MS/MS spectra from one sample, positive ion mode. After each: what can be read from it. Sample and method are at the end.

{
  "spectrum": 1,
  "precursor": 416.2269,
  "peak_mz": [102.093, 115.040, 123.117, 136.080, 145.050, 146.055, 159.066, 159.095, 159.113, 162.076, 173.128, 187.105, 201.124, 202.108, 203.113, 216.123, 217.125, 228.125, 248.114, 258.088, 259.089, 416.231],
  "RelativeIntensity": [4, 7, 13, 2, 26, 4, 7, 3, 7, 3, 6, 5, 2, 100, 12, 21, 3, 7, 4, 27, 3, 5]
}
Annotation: Ion C20H34NO8+, likely [M+H]+ of C20H33NO8; structure open. A better scan would help confirm this. Eluted at 2.9 min.
Possible structures for C20H33NO8 [M+H]+ (probability): 0.16 COC(=O)CCC(=O)OCCN1C(C)(C)CC(OC(=O)CCC(=O)O)CC1(C)C (in silico); 0.84 something else

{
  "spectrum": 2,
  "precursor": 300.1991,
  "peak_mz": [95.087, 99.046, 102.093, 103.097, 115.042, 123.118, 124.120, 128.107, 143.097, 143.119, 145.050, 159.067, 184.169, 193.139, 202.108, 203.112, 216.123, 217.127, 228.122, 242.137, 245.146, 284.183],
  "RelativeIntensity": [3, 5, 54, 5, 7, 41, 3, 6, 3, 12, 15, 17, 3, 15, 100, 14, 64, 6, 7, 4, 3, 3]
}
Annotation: Probably not a sample metabolite as such: magnesium adduct ion, MgC12H31NO4Na+. Eluted at 2.9 min.

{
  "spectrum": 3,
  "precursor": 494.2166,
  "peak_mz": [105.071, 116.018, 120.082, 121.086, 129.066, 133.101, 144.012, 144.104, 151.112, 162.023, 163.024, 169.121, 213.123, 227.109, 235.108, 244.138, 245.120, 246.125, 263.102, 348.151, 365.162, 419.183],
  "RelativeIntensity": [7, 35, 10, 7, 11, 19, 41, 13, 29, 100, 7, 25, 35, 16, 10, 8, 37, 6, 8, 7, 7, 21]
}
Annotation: Ion C20H36N3O9S+, likely [M+H]+ of C20H35N3O9S; structure open. Eluted at 2.9 min.
Possible structures for C20H35N3O9S [M+H]+ (probability): 0.18 NC(CCC(=O)NC(CSC(CCCCCCCO)CC(=O)O)C(=O)NCC(=O)O)C(=O)O (in silico); 0.82 something else

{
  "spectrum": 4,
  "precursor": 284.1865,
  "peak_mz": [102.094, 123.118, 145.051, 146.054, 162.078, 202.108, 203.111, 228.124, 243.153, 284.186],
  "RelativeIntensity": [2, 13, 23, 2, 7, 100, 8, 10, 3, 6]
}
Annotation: Losses from the precursor: C4H8 to 228.124. Ranked ion formulas (unconfirmed): C15H26NO4+, score 0.59. Assuming C15H26NO4+: fragment formulas: 228.124 C11H18NO4+, 202.108 C9H16NO4+, 162.078 C6H12NO4+, 145.051 C6H9O4+, 123.118 C9H15+. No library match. Eluted at 2.9 min.

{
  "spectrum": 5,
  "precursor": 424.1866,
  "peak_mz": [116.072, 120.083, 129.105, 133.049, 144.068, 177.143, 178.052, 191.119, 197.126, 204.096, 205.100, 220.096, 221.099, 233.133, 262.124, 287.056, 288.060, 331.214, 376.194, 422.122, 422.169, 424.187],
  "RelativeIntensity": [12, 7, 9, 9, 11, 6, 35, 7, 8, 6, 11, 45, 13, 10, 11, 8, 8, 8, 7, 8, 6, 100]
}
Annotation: Best ion formula, uncertain: C23H26N3O5+. A better scan would help confirm this. Eluted at 2.9 min.

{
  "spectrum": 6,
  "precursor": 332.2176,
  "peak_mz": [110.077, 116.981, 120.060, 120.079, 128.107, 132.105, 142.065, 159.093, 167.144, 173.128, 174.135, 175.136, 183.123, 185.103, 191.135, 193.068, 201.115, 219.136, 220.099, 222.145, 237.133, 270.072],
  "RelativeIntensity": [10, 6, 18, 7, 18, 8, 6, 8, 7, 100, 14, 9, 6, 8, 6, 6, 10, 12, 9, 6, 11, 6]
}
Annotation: Main product ions: 222.145 C8H20N3O4+, 167.144 C11H19O+, 159.093 C10H11N2+, 128.107 C7H14NO+. Best ion formula, uncertain: C15H30N3O5+. Eluted at 3.0 min.

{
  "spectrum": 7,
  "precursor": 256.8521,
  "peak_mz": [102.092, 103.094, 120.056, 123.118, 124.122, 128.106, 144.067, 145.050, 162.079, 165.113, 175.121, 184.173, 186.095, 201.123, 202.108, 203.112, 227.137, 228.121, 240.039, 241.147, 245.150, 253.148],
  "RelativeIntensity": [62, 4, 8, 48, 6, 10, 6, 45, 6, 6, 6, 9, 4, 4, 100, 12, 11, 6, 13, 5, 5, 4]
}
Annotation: No formula scored well. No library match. Eluted at 3.0 min.

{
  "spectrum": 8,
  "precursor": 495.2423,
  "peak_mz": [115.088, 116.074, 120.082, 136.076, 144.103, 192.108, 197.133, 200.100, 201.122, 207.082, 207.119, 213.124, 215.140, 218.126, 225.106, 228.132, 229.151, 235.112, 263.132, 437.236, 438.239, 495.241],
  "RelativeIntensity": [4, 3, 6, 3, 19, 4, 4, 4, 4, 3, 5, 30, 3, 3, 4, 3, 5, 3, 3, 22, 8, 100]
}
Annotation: Small ions: 120.082 C8H10N+, 115.088 C5H11N2O+. No formula scored well. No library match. Eluted at 3.0 min.

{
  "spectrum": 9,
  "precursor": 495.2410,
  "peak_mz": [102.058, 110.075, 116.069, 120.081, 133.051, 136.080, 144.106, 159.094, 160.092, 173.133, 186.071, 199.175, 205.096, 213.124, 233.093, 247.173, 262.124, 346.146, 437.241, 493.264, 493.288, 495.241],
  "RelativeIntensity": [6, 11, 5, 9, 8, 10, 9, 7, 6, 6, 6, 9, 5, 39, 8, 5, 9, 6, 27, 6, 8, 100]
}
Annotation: Small ions: 173.133 C13H17+, 120.081 C8H10N+. No formula scored well. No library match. Eluted at 3.0 min.

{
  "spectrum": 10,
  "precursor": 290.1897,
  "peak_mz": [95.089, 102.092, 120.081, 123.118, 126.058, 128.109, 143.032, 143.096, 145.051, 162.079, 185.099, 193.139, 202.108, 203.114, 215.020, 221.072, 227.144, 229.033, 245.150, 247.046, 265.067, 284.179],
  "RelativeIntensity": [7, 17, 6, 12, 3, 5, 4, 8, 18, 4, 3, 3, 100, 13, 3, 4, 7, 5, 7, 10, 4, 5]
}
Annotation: Small ions: 123.118 C9H15+, 120.081 C8H10N+, 102.092 C5H12NO+. No formula scored well. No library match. Eluted at 3.0 min.

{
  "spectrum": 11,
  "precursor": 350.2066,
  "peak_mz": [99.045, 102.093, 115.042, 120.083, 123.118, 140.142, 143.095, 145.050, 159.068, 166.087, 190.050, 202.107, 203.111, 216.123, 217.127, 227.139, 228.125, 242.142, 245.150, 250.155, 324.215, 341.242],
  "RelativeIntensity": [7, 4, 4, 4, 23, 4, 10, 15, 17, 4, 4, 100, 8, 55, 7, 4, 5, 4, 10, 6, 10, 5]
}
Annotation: Small ions: 123.118 C9H15+, 99.045 C5H7O2+. Ranked ion formulas (unconfirmed): C18H28N3O4+, score 0.31. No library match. Eluted at 3.1 min.

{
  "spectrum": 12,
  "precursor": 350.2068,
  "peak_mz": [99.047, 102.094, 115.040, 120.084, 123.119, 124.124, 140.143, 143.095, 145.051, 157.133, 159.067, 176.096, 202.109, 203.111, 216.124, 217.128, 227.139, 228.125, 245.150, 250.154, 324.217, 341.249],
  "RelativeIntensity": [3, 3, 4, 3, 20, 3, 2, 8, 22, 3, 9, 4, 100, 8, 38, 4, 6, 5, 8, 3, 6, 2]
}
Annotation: Ranked ion formulas (unconfirmed): C18H28N3O4+, score 0.30. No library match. Eluted at 3.1 min.

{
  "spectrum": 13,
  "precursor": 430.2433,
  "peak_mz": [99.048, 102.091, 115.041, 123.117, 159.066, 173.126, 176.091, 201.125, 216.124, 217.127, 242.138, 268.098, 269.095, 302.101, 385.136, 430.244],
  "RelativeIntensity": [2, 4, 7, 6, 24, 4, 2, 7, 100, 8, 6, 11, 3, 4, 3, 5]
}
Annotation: Fragments: 242.138 C12H20NO4+, 216.124 C10H18NO4+, 159.066 C7H11O4+, 123.117 C9H15+. [M+H]+ of C21H35NO8, probably COC(=O)CCC(=O)OCCN1C(C)(C)CC(OC(=O)CCC(=O)OC)CC1(C)C. Eluted at 3.2 min.
Possible structures for C21H35NO8 [M+H]+ (probability): 0.75 COC(=O)CCC(=O)OCCN1C(C)(C)CC(OC(=O)CCC(=O)OC)CC1(C)C; 0.25 something else

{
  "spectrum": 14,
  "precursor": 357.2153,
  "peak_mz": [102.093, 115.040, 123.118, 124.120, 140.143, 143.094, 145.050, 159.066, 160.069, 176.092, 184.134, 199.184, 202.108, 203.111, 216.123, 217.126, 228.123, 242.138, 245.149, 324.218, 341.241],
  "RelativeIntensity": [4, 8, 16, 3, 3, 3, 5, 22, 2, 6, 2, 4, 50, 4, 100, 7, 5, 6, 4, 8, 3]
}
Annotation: Probably not a sample metabolite as such: magnesium adduct ion, MgC17H34N2O2Cl+. Eluted at 3.3 min.

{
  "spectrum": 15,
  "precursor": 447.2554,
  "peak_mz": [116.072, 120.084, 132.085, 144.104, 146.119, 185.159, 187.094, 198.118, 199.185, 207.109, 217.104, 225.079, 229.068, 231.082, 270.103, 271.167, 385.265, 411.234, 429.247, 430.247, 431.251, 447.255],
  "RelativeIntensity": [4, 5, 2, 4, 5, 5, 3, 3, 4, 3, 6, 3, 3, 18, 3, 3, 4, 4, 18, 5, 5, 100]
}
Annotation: Losses from the precursor: H2O to 429.247, 2 H2O to 411.234. Best ion formula, uncertain: C20H40NaO9+. A better scan would help confirm this. Eluted at 3.4 min.

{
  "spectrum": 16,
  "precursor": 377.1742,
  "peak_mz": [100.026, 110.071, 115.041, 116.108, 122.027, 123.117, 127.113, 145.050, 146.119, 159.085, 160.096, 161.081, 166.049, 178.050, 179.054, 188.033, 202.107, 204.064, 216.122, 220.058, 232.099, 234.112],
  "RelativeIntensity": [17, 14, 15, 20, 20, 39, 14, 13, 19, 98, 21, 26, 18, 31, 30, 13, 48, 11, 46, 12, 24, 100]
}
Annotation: Ion C16H29N2O6S+, likely [M+H]+ of C16H28N2O6S; structure open. Class: Carboxylic acids and derivatives. A better scan would help confirm this. Eluted at 3.5 min.
Possible structures for C16H28N2O6S [M+H]+ (probability): 0.15 CCCCCC(=O)CCSCC(NC(=O)CCC(N)C(=O)O)C(=O)O (in silico); 0.85 something else

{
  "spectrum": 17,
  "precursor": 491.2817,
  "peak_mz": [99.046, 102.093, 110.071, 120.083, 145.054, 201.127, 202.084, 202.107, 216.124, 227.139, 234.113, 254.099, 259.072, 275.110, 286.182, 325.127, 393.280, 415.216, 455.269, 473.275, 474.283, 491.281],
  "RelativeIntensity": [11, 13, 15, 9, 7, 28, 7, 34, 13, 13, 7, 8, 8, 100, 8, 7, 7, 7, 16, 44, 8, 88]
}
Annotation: Losses from the precursor: H2O to 473.275. No formula scored well. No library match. Eluted at 3.5 min.

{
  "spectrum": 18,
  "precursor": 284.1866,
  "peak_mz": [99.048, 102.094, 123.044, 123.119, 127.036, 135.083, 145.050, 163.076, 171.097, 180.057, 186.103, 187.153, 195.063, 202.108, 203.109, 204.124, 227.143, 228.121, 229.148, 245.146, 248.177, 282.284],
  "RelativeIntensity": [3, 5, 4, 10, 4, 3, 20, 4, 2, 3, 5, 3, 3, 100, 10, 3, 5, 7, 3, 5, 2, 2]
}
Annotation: Best ion formula, uncertain: C15H26NO4+. A better scan would help confirm this. Eluted at 3.5 min.

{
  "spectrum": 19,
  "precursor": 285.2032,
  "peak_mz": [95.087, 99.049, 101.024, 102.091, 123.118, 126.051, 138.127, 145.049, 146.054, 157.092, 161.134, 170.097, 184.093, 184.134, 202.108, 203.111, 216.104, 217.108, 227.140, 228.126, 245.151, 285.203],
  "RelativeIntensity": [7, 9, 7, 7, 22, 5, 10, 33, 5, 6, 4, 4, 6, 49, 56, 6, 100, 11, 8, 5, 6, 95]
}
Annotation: No formula scored well. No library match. Eluted at 3.5 min.

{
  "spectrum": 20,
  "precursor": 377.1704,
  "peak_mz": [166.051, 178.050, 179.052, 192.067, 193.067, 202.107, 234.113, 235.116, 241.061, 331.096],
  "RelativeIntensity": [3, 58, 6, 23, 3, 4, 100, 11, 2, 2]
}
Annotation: Fragments: 234.113 C13H16NO3+, 192.067 C10H10NO3+, 178.050 C9H8NO3+. Ion C19H25N2O6+, likely [M+H]+ of C19H24N2O6; structure open. Eluted at 3.5 min.
Possible structures for C19H24N2O6 [M+H]+ (probability): 0.18 CC(C)CC(C(=O)N1CCCC1C(=O)O)N1Cc2c(O)cc(O)cc2C1=O (in silico); 0.82 something else

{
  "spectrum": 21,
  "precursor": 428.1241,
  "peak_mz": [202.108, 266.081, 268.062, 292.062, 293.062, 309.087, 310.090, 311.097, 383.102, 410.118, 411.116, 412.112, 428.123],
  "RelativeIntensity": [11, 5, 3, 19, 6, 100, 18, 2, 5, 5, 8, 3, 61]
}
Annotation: Best ion formula, uncertain: C24H18N3O5+. Eluted at 3.6 min.

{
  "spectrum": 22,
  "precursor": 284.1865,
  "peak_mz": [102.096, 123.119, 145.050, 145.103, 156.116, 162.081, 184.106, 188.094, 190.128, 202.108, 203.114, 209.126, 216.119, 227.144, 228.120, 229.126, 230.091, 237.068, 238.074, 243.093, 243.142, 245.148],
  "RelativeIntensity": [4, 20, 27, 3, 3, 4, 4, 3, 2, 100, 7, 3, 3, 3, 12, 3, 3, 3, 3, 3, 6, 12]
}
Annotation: Best ion formula, uncertain: C15H26NO4+. A better scan would help confirm this. Eluted at 3.7 min.

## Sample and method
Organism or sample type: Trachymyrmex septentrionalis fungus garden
Instrument: maXis
Extract: dichloromethane:methanol 2:1
Method: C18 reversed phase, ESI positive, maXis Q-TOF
Material: fungus garden
Data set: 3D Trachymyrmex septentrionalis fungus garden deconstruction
